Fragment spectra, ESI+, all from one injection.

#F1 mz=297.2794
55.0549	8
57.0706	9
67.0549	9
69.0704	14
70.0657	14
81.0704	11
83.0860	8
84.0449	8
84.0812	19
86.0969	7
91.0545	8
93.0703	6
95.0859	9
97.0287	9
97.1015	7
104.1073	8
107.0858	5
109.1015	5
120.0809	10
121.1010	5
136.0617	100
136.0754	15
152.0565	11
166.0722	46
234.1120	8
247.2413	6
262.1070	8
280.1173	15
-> By mass alone: 97.0287 C5H5O2+, 84.0812 C5H10N+, 81.0704 C6H9+, 70.0657 C4H8N+, 69.0704 C5H9+. It comes off at 32 s.

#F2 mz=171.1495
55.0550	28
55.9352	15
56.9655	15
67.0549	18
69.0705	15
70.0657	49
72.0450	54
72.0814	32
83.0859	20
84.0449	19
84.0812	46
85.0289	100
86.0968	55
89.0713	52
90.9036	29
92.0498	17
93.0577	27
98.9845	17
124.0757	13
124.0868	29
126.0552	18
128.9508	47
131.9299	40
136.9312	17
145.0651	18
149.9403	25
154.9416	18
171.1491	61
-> Fragment formulas: 89.0713 C3H9N2O+, 86.0968 C5H12N+, 84.0812 C5H10N+, 72.0814 C4H10N+, 72.0450 C3H6NO+, 70.0657 C4H8N+. Best ion formula, uncertain: C9H19N2O+. (p = 0.55). It comes off at 31 s.

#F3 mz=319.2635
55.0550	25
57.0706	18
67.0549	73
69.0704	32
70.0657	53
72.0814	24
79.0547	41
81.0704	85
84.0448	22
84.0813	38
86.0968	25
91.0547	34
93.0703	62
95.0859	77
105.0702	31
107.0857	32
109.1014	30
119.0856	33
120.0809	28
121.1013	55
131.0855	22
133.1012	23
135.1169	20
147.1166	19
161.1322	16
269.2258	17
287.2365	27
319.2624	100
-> By mass alone: 121.1013 C9H13+, 95.0859 C7H11+, 93.0703 C7H9+, 81.0704 C6H9+, 67.0549 C5H7+. It comes off at 40 s.

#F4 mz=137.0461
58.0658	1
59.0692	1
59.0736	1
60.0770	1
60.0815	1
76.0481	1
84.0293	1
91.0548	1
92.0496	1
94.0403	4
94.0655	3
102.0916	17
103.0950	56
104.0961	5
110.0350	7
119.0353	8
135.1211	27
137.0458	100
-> Peaks explained: 119.0353 C5H3N4+, 110.0350 C4H4N3O+. The ion is C5H5N4O+. It comes off at 16 s.

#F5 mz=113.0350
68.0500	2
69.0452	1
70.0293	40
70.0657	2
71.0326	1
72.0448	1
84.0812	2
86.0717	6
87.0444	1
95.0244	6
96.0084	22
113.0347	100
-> Main product ions: 96.0084 C4H2NO2+, 95.0244 C4H3N2O+, 70.0293 C3H4NO+. [M+H]+ of C4H4N2O2, probably Uracil, O=c1cc[nH]c(=O)[nH]1. (p = 0.83). It comes off at 23 s.
Structure candidates for C4H4N2O2 [M+H]+, most likely first: Uracil, O=c1cc[nH]c(=O)[nH]1 (0.83); none of these (0.17)

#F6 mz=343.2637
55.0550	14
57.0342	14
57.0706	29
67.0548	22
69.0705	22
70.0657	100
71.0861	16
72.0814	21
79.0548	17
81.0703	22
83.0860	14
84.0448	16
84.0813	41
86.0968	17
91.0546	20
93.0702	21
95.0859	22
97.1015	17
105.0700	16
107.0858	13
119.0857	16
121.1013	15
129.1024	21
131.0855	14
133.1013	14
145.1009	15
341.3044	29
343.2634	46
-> By mass alone: 84.0813 C5H10N+, 70.0657 C4H8N+, 69.0705 C5H9+, 67.0548 C5H7+, 57.0706 C4H9+. It comes off at 41 s.

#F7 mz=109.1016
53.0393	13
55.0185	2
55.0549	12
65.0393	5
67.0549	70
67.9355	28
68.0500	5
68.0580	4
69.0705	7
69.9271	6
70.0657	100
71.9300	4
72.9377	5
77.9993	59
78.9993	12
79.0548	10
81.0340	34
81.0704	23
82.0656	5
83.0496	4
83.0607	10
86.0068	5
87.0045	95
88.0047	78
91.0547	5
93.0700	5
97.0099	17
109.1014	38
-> Losses from the precursor: C2H4 to 81.0704, C3H6 to 67.0549, C4H8 to 53.0393. By mass alone: 81.0704 C6H9+, 79.0548 C6H7+, 67.0549 C5H7+, 55.0549 C4H7+, 53.0393 C4H5+. It comes off at 13 s.

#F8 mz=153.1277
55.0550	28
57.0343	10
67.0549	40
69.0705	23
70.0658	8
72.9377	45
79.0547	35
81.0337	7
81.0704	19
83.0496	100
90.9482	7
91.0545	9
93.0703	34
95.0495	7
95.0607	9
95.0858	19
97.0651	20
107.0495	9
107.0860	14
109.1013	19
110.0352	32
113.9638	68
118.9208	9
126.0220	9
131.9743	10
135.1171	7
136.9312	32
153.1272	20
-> Main product ions: 93.0703 C7H9+, 83.0496 C5H7O+, 79.0547 C6H7+, 67.0549 C5H7+. Likely formula C10H16O ([M+H]+, ion C10H17O+). (p = 0.84). It comes off at 14 s.
Structure candidates for C10H16O [M+H]+, most likely first: 2,4-Decadienal, CCCCCC=CC=CC=O (0.31); dec-1-en-4-yn-3-ol, C=CC(O)C#CCCCCC (0.04); none of these (0.65)

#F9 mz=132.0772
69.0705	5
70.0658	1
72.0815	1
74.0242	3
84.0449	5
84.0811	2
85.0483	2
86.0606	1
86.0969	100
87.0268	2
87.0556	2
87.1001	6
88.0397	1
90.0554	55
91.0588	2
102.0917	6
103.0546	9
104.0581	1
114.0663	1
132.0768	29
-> The ion is C4H10N3O2+. Much of the strong signal is not assigned to this ion. It comes off at 41 s.

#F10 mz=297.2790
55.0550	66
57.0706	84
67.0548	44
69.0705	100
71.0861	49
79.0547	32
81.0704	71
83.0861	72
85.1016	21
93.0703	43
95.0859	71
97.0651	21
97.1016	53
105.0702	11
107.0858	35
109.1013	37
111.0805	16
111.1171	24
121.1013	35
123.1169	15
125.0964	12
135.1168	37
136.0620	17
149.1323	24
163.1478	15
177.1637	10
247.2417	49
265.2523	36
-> Main product ions: 95.0859 C7H11+, 83.0861 C6H11+, 69.0705 C5H9+, 57.0706 C4H9+. A weak lead: FA 18:1 methyl ester, C19H36O2, [M+H]+. (p = 0.64). It comes off at 12 s.

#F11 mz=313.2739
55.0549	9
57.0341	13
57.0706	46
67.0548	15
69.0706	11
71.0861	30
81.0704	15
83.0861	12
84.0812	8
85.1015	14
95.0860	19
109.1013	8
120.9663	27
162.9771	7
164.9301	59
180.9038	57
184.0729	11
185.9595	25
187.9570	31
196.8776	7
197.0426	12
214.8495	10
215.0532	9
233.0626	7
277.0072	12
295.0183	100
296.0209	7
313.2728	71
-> Best ion formula, uncertain: C19H37O3+. This scan alone may not settle the call. It comes off at 14 s.

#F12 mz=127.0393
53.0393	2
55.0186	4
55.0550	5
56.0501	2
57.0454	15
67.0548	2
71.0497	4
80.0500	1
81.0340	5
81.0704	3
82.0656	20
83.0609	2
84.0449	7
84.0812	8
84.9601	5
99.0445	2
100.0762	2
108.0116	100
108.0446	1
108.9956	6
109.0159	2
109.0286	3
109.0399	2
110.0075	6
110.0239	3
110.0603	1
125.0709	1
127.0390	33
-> The ion is C6H7O3+. This scan alone may not settle the call. It comes off at 14 s.

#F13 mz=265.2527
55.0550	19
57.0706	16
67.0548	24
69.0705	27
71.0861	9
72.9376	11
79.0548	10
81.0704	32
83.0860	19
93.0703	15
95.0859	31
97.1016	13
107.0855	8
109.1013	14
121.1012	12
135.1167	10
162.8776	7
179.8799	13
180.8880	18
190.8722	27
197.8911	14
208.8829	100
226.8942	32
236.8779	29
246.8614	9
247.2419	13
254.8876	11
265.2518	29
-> Main product ions: 95.0859 C7H11+, 81.0704 C6H9+. The ion is C18H33O+. It comes off at 13 s.

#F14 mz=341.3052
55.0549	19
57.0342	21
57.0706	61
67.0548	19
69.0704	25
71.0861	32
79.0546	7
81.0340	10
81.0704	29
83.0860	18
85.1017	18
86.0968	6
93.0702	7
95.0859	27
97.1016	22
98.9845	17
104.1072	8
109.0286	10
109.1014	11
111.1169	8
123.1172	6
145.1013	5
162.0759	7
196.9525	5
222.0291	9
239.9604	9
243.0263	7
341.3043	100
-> By mass alone: 95.0859 C7H11+, 81.0704 C6H9+, 71.0861 C5H11+, 69.0704 C5H9+, 57.0706 C4H9+. It comes off at 14 s.

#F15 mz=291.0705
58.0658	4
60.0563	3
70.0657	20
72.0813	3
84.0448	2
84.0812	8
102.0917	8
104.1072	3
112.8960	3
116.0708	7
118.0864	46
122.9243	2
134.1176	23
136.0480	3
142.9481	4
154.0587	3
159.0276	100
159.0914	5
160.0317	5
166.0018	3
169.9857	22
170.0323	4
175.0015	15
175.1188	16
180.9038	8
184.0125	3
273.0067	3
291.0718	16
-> Assigned ions: 175.0015 C7H4NaO4+, 70.0657 C4H8N+. [M+Na]+ of C10H12N4O5, probably Inosine, O=c1nc[nH]c2c1ncn2C1OC(CO)C(O)C1O. (p = 0.84). It comes off at 20 s.
Structure candidates for C10H12N4O5 [M+Na]+, most likely first: Inosine, O=c1nc[nH]c2c1ncn2C1OC(CO)C(O)C1O (0.84); none of these (0.16)

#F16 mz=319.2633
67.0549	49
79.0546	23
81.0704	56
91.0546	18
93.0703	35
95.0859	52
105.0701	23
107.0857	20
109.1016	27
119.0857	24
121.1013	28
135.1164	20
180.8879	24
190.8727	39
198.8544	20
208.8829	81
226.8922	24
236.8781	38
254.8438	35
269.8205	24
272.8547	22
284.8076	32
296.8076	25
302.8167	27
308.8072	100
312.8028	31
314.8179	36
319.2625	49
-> The ion is C21H35O2+. This scan alone may not settle the call. Much of the strong signal is not assigned to this ion. It comes off at 13 s.

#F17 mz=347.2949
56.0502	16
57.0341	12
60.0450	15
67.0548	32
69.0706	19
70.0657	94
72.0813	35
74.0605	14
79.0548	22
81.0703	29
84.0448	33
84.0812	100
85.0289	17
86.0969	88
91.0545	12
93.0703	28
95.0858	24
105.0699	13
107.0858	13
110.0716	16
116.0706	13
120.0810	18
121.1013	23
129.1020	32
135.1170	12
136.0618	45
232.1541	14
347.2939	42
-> By mass alone: 86.0969 C5H12N+, 84.0812 C5H10N+, 84.0448 C4H6NO+, 72.0813 C4H10N+, 70.0657 C4H8N+. It comes off at 40 s.

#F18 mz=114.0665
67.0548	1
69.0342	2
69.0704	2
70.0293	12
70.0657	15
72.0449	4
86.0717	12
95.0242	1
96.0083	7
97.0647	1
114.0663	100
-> Fragments: 86.0717 C3H8N3+, 72.0449 C3H6NO+, 70.0293 C3H4NO+. Likely formula C4H7N3O ([M+H]+, ion C4H8N3O+). (p = 0.96). It comes off at 1 s.
Structure candidates for C4H7N3O [M+H]+, most likely first: Creatinine, CN1CC(=O)NC1=N (0.22); none of these (0.78)

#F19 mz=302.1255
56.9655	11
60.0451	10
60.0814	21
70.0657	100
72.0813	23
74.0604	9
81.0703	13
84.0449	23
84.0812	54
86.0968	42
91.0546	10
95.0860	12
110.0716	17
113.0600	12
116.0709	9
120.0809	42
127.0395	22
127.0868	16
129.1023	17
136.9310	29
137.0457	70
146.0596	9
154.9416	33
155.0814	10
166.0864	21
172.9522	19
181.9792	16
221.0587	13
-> Formula candidates: C14H16N5O3+ 0.32. By mass alone: 120.0809 C8H10N+, 86.0968 C5H12N+, 84.0812 C5H10N+, 84.0449 C4H6NO+, 70.0657 C4H8N+. It comes off at 41 s.

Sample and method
Organism or sample type: Mus musculus
MS platform: Q Exactive Plus
Material: large intestine tissue
Health: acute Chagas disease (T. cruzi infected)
Time: 10 days of treatment
Treatment: vehicle
Intestine segment position: B
Dataset: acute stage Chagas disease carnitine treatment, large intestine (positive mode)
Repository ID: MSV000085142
